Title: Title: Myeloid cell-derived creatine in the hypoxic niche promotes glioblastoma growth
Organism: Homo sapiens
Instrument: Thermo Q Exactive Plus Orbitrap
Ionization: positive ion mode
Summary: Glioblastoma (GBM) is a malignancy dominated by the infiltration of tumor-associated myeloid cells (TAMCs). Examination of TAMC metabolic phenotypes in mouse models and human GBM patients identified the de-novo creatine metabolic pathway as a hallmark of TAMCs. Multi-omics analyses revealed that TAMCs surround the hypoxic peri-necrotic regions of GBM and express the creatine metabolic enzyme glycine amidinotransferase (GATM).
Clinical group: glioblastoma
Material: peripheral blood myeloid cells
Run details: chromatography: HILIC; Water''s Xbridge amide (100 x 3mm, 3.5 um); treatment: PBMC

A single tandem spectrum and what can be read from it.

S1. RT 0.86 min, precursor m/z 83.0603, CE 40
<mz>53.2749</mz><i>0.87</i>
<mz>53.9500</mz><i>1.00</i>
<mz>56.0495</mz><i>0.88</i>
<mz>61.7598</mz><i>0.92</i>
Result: Ion formula C4H7N2+; adduct and structure open. This scan alone may not settle the call. Much of the strong signal is not assigned to this ion.
